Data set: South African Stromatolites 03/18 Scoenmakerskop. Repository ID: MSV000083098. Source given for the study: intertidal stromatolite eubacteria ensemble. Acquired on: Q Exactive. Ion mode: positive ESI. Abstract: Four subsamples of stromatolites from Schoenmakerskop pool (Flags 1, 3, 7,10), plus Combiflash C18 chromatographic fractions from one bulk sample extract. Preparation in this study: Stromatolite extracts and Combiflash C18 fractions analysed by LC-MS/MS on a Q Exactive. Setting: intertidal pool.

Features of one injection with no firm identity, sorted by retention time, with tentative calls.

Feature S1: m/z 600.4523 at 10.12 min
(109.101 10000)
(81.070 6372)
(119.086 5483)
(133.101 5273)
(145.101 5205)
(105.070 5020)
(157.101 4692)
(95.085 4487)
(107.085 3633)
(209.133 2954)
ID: Small ions: 157.101 C12H13+, 145.101 C11H13+, 133.101 C10H13+, 119.086 C9H11+, 109.101 C8H13+, 107.085 C8H11+, 105.070 C8H9+, 95.085 C7H11+, 81.070 C6H9+. Tentative formulas, best first: C30H68NO6P2+ (92% of fragment height). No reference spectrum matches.

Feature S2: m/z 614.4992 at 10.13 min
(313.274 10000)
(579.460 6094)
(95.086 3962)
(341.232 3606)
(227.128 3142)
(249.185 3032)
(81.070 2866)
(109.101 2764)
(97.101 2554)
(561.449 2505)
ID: Small ions: 109.101 C8H13+, 97.101 C7H13+, 95.086 C7H11+, 81.070 C6H9+. No formula scored well. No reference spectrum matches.

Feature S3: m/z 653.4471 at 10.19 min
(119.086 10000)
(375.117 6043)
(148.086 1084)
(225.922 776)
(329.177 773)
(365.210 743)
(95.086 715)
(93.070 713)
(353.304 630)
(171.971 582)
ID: Small ions: 119.086 C9H11+, 95.086 C7H11+, 93.070 C7H9+. No formula scored well. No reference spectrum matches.

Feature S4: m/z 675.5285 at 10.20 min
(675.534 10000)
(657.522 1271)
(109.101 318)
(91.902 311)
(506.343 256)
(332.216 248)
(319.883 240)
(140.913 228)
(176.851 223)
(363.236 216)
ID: Likely inorganic or metal-containing ion. Confidence 0.65.

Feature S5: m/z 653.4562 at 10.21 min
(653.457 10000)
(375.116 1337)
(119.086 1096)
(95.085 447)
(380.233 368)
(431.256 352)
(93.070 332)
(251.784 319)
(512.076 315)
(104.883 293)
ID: Small ions: 119.086 C9H11+, 95.085 C7H11+, 93.070 C7H9+. No formula scored well. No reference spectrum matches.

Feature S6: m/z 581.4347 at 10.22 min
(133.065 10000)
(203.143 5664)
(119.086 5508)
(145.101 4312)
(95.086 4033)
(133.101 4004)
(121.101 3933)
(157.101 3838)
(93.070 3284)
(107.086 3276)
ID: Tentatively COC(C)(C)CC=CC(C)=CC=CC(C)=CC=CC(C)=CC=CC=C(C)C=CC=C(C)C=CC1=C(C)C(=O)CCC1(C)C or a related isomer (C41H56O2, [M+H]+). Confidence 0.51.
Peak assignments: 93.070 C7H9+; 95.086 C7H11+; 107.086 C8H11+; 119.086 C9H11+; 121.101 C9H13+; 133.065 C9H9O+; 133.101 C10H13+; 145.101 C11H13+; 157.101 C12H13+; 203.143 C14H19O+
Possible structures for C41H56O2 [M+H]+ (probability): 35% COC(C)(C)CC=CC(C)=CC=CC(C)=CC=CC(C)=CC=CC=C(C)C=CC=C(C)C=CC1=C(C)C(=O)CCC1(C)C; 65% none of these

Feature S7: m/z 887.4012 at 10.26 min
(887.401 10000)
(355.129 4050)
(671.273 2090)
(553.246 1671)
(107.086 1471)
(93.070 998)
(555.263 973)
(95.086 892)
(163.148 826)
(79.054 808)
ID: Small ions: 163.148 C12H19+, 107.086 C8H11+, 95.086 C7H11+, 93.070 C7H9+, 79.054 C6H7+. No formula scored well. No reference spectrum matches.

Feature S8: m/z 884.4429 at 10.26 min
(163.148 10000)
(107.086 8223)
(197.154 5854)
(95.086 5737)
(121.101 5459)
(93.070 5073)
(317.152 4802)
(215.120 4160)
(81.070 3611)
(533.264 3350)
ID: Small ions: 163.148 C12H19+, 121.101 C9H13+, 107.086 C8H11+, 95.086 C7H11+, 93.070 C7H9+, 81.070 C6H9+. No formula scored well. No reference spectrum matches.

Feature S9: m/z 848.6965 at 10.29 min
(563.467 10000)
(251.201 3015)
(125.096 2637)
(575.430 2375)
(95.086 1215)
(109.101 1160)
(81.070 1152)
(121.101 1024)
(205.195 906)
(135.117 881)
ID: Tentative composition C51H94NO8+.
Peak assignments: 81.070 C6H9+; 95.086 C7H11+; 109.101 C8H13+; 121.101 C9H13+; 125.096 C8H13O+; 135.117 C10H15+; 205.195 C15H25+; 251.201 C16H27O2+; 563.467 C35H63O5+; 575.430 C35H59O6+

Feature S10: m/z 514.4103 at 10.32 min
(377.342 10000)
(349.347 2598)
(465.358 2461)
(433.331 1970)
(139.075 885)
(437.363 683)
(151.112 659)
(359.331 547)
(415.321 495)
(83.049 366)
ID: Tentative composition C29H56NO6+. Confidence 0.57.
Peak assignments: 139.075 C8H11O2+; 151.112 C10H15O+; 349.347 C24H45O+; 377.342 C25H45O2+; 415.321 C27H43O3+ (C2H13NO3 lost); 433.331 C27H45O4+ (C2H11NO2 lost); 437.363 C27H49O4+ (C2H7NO2 lost); 465.358 C28H49O5+ (CH7NO lost)

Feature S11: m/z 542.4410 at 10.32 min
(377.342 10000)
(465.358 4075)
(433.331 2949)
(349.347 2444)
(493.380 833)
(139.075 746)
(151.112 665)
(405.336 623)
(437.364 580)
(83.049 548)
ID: Small ions: 151.112 C10H15O+, 83.049 C5H7O+. Tentative formulas, best first: C31H60NO6+ (69% of fragment height). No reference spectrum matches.

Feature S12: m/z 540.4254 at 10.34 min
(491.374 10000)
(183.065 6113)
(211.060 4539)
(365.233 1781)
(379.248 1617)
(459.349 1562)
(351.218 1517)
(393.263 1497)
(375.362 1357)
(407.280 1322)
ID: No formula scored well. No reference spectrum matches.

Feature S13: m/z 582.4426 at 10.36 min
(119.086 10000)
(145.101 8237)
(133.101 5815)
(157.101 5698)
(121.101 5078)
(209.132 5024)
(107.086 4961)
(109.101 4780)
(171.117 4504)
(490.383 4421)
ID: Small ions: 171.117 C13H15+, 157.101 C12H13+, 145.101 C11H13+, 133.101 C10H13+, 121.101 C9H13+, 119.086 C9H11+, 109.101 C8H13+, 107.086 C8H11+. Tentative formulas, best first: C39H56N3O+ (95% of fragment height). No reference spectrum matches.

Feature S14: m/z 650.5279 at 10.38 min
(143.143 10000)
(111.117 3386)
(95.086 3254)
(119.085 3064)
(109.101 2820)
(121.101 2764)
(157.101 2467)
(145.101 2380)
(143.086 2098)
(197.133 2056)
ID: Small ions: 157.101 C12H13+, 145.101 C11H13+, 143.143 C9H19O+, 143.086 C11H11+, 121.101 C9H13+, 119.085 C9H11+, 111.117 C8H15+, 109.101 C8H13+, 95.086 C7H11+. Tentative formulas, best first: C39H73NO4P+ (100% of fragment height). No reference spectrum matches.

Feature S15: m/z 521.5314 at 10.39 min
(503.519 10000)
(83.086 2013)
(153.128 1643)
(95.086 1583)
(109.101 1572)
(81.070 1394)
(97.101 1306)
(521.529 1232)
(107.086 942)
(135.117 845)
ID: Tentative composition C35H69O2+. Confidence 0.87.
Peak assignments: 81.070 C6H9+; 83.086 C6H11+; 95.086 C7H11+; 97.101 C7H13+; 107.086 C8H11+; 109.101 C8H13+; 135.117 C10H15+; 153.128 C10H17O+; 503.519 C35H67O+ (H2O lost); 521.529 C35H69O2+ (precursor)

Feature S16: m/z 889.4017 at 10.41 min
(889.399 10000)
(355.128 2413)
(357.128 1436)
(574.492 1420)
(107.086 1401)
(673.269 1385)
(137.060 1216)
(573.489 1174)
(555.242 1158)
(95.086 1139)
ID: Small ions: 107.086 C8H11+, 95.086 C7H11+. No formula scored well. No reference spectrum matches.

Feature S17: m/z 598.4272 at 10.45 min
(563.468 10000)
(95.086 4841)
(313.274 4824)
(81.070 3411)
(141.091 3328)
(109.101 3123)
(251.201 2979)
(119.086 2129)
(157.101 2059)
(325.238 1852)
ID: Small ions: 157.101 C12H13+, 141.091 C8H13O2+, 119.086 C9H11+, 109.101 C8H13+, 95.086 C7H11+, 81.070 C6H9+. No formula scored well. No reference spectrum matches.

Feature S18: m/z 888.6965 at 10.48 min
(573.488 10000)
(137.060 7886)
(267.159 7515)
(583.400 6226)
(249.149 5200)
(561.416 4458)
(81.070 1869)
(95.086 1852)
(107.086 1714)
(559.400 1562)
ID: Small ions: 137.060 C8H9O2+, 107.086 C8H11+, 95.086 C7H11+, 81.070 C6H9+. No formula scored well. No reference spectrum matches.

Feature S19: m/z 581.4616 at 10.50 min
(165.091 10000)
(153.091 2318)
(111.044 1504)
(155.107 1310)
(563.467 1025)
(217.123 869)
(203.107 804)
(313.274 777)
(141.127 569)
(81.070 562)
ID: Small ions: 155.107 C9H15O2+, 141.127 C9H17O+, 111.044 C6H7O2+, 81.070 C6H9+. Tentative formulas, best first: C31H65O9+ (88% of fragment height). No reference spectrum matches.

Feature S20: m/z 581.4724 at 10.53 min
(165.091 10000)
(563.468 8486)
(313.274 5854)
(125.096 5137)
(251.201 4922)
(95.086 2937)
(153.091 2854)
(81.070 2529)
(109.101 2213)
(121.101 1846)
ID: Small ions: 125.096 C8H13O+, 121.101 C9H13+, 109.101 C8H13+, 95.086 C7H11+, 81.070 C6H9+. No formula scored well. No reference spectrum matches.

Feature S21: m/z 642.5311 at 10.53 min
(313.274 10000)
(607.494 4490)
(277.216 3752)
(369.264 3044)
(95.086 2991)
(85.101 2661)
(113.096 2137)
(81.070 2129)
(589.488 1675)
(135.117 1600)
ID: Tentative composition C37H72NO7+.
Peak assignments: 81.070 C6H9+; 85.101 C6H13+; 95.086 C7H11+; 113.096 C7H13O+; 135.117 C10H15+; 277.216 C18H29O2+; 313.274 C19H37O3+; 369.264 C21H37O5+; 607.494 C37H67O6+ (H2O + NH3 lost)

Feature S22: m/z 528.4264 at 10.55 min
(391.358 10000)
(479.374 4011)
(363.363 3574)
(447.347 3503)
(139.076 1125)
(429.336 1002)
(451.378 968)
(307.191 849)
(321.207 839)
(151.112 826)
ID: Tentative composition C30H58NO6+. Confidence 0.81.
Peak assignments: 139.076 C8H11O2+; 151.112 C10H15O+; 363.363 C25H47O+; 391.358 C26H47O2+; 429.336 C28H45O3+ (C2H13NO3 lost); 447.347 C28H47O4+ (C2H11NO2 lost); 451.378 C28H51O4+ (C2H7NO2 lost); 479.374 C29H51O5+ (CH7NO lost)

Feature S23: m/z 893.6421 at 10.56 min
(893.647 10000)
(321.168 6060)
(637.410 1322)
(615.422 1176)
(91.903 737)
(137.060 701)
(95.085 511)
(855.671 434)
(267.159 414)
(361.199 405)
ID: Small ions: 95.085 C7H11+. No formula scored well. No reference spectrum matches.

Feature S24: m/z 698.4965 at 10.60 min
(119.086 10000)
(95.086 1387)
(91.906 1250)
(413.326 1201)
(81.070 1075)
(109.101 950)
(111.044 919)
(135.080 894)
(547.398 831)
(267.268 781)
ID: Tentative composition C42H68NO7+. A better scan would help confirm this. Confidence 0.73.
Peak assignments: 81.070 C6H9+; 95.086 C7H11+; 109.101 C8H13+; 111.044 C6H7O2+; 119.086 C9H11+; 135.080 C9H11O+; 267.268 C18H35O+; 413.326 C24H45O5+; 547.398 C33H55O6+
Possible structures for C42H64O7 [M+NH4]+ (probability): 35% CCCCCCCCCCCCCCCCCC(=O)OCC(O)C1OC(c2ccc(C)c(C)c2)OC2COC(c3ccc(C)c(C)c3)OC21; 65% none of these

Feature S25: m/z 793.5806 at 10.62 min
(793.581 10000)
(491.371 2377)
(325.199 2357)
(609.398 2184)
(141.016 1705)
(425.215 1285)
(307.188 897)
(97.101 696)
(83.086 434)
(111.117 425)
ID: Small ions: 111.117 C8H15+, 97.101 C7H13+, 83.086 C6H11+. No formula scored well. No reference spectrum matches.

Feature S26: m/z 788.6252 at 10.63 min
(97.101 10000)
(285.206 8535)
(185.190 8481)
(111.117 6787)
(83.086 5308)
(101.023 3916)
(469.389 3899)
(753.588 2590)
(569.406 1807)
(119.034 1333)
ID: Precursor loses H2O + NH3 to 753.588. Small ions: 119.034 C4H7O4+, 111.117 C8H15+, 101.023 C4H5O3+, 97.101 C7H13+, 83.086 C6H11+. No formula scored well. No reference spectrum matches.

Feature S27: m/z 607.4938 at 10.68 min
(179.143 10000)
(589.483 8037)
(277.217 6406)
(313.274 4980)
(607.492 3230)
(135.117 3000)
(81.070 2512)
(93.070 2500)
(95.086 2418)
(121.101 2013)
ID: Tentative composition C37H67O6+.
Peak assignments: 81.070 C6H9+; 93.070 C7H9+; 95.086 C7H11+; 121.101 C9H13+; 135.117 C10H15+; 179.143 C12H19O+; 277.217 C18H29O2+; 313.274 C19H37O3+; 589.483 C37H65O5+ (H2O lost); 607.492 C37H67O6+ (precursor)

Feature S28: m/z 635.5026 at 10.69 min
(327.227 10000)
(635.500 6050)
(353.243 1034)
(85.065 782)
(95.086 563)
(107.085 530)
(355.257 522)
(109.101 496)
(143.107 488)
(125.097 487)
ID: Tentative composition C40H68NaO4+.

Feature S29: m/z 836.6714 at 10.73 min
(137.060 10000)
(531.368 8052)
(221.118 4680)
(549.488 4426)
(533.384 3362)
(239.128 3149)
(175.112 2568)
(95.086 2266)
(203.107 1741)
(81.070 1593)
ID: Small ions: 95.086 C7H11+, 81.070 C6H9+. No formula scored well. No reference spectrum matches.

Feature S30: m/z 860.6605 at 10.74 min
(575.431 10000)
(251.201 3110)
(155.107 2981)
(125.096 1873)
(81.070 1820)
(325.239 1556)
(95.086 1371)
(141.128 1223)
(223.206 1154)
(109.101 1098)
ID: Small ions: 155.107 C9H15O2+, 141.128 C9H17O+, 125.096 C8H13O+, 109.101 C8H13+, 95.086 C7H11+, 81.070 C6H9+. No formula scored well. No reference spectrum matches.

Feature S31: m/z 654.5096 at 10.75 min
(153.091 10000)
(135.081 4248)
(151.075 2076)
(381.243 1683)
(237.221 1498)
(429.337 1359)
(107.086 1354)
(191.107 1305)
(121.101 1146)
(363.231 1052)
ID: Tentative composition C41H68NO5+.
Peak assignments: 107.086 C8H11+; 121.101 C9H13+; 135.081 C9H11O+; 151.075 C9H11O2+; 153.091 C9H13O2+; 191.107 C12H15O2+; 237.221 C16H29O+; 381.243 C25H33O3+; 429.337 C28H45O3+

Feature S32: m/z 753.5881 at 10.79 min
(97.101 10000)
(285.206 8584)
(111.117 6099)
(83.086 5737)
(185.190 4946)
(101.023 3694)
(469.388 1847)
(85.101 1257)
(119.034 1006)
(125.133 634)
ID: Tentative formulas, best first: C44H81O9+ (88% of fragment height). Top candidate: [M+H]+ of C44H80O9. Assuming C44H81O9+: fragment formulas: 469.388 C28H53O5+, 285.206 C16H29O4+, 185.190 C12H25O+, 125.133 C9H17+, 119.034 C4H7O4+, 111.117 C8H15+, 101.023 C4H5O3+, 97.101 C7H13+, 85.101 C6H13+, 83.086 C6H11+. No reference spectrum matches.

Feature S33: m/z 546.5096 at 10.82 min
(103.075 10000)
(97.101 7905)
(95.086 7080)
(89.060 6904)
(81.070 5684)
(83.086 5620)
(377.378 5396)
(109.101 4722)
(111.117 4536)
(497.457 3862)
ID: Tentative formulas, best first: C32H68NO5+ (84% of fragment height). Top candidate: [M+NH4]+ of C32H64O5. Assuming C32H68NO5+: fragments: 497.457 C31H61O4+, 111.117 C8H15+, 109.101 C8H13+, 103.075 C5H11O2+, 97.101 C7H13+, 95.086 C7H11+, 83.086 C6H11+, 81.070 C6H9+. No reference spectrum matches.

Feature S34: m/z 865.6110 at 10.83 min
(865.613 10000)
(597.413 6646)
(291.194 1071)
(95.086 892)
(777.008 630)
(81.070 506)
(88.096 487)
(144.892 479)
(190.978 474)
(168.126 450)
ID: Small ions: 95.086 C7H11+, 81.070 C6H9+. No formula scored well. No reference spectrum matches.
